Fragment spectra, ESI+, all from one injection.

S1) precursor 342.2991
104.0707  100.0 "C4H10NO2+"
71.0858  12.6 "C5H11+"
57.0703  12.0 "C4H9+"
101.0438  5.3
237.8485  5.2
82.8673  4.6
50.0723  3.9
Call: C20H40NO3+; most likely C20H39NO3 as [M+H]+. No structure assigned. Class: Carboxylic acids and derivatives. tR 8.1 min.

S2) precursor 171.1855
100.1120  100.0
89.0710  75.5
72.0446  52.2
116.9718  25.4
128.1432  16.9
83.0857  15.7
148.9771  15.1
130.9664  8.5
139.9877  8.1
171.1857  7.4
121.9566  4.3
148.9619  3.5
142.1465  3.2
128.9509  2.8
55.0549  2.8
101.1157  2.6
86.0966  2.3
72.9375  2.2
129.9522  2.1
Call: Ion formula C10H23N2+; adduct and structure open. tR 8.4 min.

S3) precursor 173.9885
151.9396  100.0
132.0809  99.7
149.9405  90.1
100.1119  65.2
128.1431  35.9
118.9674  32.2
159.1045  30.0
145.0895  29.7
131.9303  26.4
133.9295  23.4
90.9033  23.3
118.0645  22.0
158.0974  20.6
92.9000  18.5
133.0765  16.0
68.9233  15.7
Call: Reads as inorganic or metal-containing ion. tR 9.2 min.

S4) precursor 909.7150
333.2032  100.0 "C18H30NaO4+"
95.0855  36.7 "C7H11+"
81.0702  29.1 "C6H9+"
67.0547  24.8 "C5H7+"
71.0860  24.8 "C5H11+"
109.1015  19.7 "C8H13+"
57.0704  18.9 "C4H9+"
69.0703  15.7 "C5H9+"
627.4627  10.4 "C39H63O6+"
93.0703  9.6 "C7H9+"
97.1014  9.0 "C7H13+"
85.1013  8.0 "C6H13+"
99.0806  7.6 "C6H11O+"
293.2109  7.5 "C18H29O3+"
83.0857  7.2 "C6H11+"
653.4733  7.1 "C39H66NaO6+"
121.1011  6.8 "C9H13+"
125.0966  5.9 "C8H13O+"
55.0547  5.8 "C4H7+"
123.1169  5.7 "C9H15+"
463.1797  5.1
135.1176  4.9 "C10H15+"
416.3934  4.9
619.5292  4.3
61.9251  4.0
82.0732  3.7
Call: Tentative composition C55H98NaO8+. tR 9.7 min.

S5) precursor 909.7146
333.2035  100.0 "C18H30NaO4+"
95.0855  27.5 "C7H11+"
81.0699  21.0 "C6H9+"
67.0547  17.5 "C5H7+"
57.0705  16.2 "C4H9+"
69.0703  15.9 "C5H9+"
109.1012  14.3 "C8H13+"
97.1011  7.3 "C7H13+"
71.0857  7.2 "C5H11+"
83.0856  7.2 "C6H11+"
93.0698  5.7 "C7H9+"
107.0856  4.6 "C8H11+"
123.1173  4.2 "C9H15+"
79.0544  4.0 "C6H7+"
491.1949  3.9
125.0963  3.9
151.9532  3.7
55.0547  3.7
895.7294  3.5
716.4145  3.4
160.1768  3.4
117.8677  3.2
85.1013  3.1
89.0403  2.7
Call: Tentative composition C55H98NaO8+. tR 10.2 min.

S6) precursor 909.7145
333.2044  100.0 "C18H30NaO4+"
95.0854  50.8 "C7H11+"
57.0704  39.9 "C4H9+"
67.0546  39.5 "C5H7+"
81.0701  34.4 "C6H9+"
69.0703  31.2 "C5H9+"
71.0858  29.3 "C5H11+"
83.0858  28.8 "C6H11+"
97.1010  12.6 "C7H13+"
109.1010  10.8 "C8H13+"
899.7980  9.8
321.1323  8.7 "C17H21O6+"
315.9227  8.5
293.7486  8.3
93.0698  8.1 "C7H9+"
55.0548  8.1 "C4H7+"
696.3795  7.9
802.0201  7.8
85.1012  7.7 "C6H13+"
771.0239  7.6
527.1763  7.3
114.0694  7.2
107.0854  7.0 "C8H11+"
173.9045  6.9
306.9425  6.9
53.9958  5.4
Call: Tentative composition C55H98NaO8+. tR 10.7 min.

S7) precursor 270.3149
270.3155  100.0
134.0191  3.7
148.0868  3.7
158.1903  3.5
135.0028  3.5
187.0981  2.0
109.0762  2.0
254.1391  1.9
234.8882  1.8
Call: Tentative composition C18H40N+. A better scan would help confirm this. tR 11.8 min.

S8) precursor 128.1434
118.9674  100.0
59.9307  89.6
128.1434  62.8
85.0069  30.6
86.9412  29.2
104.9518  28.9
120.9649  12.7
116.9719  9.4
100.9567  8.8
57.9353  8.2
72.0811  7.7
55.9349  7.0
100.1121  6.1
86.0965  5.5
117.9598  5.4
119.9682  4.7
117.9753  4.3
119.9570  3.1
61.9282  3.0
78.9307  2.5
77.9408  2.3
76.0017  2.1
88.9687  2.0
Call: Tentative composition C8H18N+. Some main peaks are unassigned, so the spectrum may be mixed. tR 11.8 min.

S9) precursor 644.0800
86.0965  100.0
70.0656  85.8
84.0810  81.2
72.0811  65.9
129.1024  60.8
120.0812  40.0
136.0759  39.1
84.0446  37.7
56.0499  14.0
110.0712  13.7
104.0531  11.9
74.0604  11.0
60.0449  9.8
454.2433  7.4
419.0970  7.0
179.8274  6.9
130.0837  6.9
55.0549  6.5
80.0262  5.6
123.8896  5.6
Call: Small ions: 136.0759 C8H10NO+, 129.1024 C6H13N2O+, 120.0812 C8H10N+, 110.0712 C5H8N3+, 86.0965 C5H12N+, 84.0810 C5H10N+, 84.0446 C4H6NO+, 74.0604 C3H8NO+, 72.0811 C4H10N+, 70.0656 C4H8N+, 60.0449 C2H6NO+, 56.0499 C3H6N+. Often a marker: 136.0759 (tyrosine immonium), 120.0812 (phenylalanine immonium), 86.0965 (leucine or isoleucine immonium); isomers are possible. tR 11.9 min.

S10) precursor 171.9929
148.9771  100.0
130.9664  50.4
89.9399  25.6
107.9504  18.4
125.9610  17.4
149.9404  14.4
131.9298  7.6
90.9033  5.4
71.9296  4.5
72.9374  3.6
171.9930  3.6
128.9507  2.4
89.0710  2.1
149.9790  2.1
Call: Reads as inorganic or metal-containing ion. tR 12.0 min.

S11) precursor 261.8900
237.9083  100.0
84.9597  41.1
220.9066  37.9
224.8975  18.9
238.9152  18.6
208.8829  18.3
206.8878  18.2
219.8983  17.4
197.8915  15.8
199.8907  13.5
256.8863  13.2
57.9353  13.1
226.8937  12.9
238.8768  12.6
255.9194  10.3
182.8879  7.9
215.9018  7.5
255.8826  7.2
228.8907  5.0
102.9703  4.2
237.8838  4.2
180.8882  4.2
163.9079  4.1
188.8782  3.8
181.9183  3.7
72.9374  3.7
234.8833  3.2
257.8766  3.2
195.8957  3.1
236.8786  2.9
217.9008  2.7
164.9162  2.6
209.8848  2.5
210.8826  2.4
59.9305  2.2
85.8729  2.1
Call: Reads as inorganic or metal-containing ion. tR 12.1 min.

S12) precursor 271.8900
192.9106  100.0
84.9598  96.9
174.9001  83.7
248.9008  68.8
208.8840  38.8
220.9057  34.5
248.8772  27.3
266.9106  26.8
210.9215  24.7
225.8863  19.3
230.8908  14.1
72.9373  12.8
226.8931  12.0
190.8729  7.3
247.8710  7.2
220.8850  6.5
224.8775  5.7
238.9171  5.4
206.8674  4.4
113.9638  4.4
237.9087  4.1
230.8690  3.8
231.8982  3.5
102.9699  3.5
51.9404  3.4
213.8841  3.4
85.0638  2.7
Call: Reads as inorganic or metal-containing ion. tR 12.2 min.

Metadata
Organism: Mus musculus
Acquired on: Q Exactive
Preparation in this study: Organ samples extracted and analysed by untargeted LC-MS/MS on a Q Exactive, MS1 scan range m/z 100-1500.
Material: spleen
Sex: female
Project: ABX 3D Mouse Plates 22-28
Accession: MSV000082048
